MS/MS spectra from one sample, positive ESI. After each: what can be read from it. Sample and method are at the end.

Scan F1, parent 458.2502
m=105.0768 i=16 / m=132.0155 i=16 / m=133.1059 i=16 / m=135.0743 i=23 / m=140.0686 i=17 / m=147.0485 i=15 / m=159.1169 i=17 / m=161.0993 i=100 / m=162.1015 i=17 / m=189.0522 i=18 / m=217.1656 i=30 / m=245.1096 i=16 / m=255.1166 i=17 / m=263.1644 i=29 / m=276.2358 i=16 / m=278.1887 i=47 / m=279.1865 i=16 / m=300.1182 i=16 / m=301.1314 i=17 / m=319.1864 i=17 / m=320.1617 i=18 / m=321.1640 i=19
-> Mass differences fit C6H12O6 to 278.1887. Fragments with one fitting formula: 159.1169 C12H15+. Formula: undetermined. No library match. RT 5.0 min.

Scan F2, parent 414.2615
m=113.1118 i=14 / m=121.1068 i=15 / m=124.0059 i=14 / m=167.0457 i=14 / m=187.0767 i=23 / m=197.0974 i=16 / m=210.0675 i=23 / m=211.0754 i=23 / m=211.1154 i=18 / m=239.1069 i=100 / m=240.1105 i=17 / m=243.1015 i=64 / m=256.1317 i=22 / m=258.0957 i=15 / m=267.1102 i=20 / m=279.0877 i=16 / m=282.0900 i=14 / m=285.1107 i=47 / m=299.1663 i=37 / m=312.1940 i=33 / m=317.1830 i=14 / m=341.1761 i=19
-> Ion formula probably C25H36NO4+. A better scan would help confirm this. RT 5.7 min.

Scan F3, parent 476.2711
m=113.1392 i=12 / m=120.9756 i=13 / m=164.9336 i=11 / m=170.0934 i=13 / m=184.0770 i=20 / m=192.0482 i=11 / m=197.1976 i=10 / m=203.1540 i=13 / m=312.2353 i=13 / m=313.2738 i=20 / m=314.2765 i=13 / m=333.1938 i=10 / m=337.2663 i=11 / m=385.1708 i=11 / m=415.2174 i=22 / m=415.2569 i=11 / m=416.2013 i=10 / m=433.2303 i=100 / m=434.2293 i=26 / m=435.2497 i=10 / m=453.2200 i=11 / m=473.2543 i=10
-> Ion formula C21H44NNaO7P+; adduct and structure open. A better scan would help confirm this. RT 6.8 min.

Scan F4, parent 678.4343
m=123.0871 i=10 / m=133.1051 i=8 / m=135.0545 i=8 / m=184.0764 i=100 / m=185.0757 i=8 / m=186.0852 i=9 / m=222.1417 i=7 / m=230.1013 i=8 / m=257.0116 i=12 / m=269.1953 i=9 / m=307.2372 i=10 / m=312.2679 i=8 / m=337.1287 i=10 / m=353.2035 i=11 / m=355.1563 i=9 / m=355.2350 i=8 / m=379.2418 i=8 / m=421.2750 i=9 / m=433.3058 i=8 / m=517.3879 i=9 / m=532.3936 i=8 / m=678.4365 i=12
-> A weak lead: PS 28:1, C34H64NO10P, [M+H]+. Estimated probability 0.57. RT 7.8 min.
Peaks:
678.4365: C34H65NO10P+ (precursor)
532.3936: C32H55NO3P+
517.3879: C32H53O5+
433.3058: C23H46O5P+
337.1287: C17H21O7+
312.2679: C22H34N+
230.1013: C10H16NO5+

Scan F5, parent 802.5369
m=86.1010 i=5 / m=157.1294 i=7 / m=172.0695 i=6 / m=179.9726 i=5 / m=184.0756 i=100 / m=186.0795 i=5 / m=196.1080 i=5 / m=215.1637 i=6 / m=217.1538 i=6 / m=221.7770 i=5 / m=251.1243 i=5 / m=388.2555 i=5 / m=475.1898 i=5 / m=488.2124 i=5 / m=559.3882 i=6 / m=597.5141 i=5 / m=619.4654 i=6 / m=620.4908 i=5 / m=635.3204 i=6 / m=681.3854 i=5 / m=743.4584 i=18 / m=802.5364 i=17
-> Ion formula probably C46H77NO8P+. Likely class: Glycerophospholipids. Estimated probability 0.87. RT 9.8 min.
Peaks:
802.5364: C46H77NO8P+ (precursor)
559.3882: C34H56O4P+
475.1898: C25H32O7P+
215.1637: C12H23O3+

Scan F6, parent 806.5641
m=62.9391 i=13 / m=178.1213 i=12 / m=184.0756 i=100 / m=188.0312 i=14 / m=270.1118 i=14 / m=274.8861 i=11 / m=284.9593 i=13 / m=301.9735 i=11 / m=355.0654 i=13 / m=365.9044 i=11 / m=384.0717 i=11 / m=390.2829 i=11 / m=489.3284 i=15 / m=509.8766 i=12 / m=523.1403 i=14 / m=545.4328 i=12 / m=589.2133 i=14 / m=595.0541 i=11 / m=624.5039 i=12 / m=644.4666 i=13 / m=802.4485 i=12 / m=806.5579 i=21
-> Ion formula probably C46H81NO8P+. A better scan would help confirm this. RT 11.7 min.

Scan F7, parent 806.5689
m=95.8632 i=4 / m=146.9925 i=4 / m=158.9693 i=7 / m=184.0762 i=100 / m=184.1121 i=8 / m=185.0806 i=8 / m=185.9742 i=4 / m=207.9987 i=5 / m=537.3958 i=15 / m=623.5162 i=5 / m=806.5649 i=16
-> Likely the lipid PC 38:6 (C46H80NO8P, [M+H]+). Estimated probability 0.74. RT 13.2 min.
Peaks:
806.5649: C46H81NO8P+ (precursor)
537.3958: C35H53O4+
184.1121: C13H14N+
158.9693: CH4O7P+

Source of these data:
Source: Mus musculus
Mass spectrometer: maXis
Sample: health: healthy; extract: ethanol-water (9:1); genotype: germ free; sex: female; method: extraction ethanol-water (9:1); C18 positive ESI
Title: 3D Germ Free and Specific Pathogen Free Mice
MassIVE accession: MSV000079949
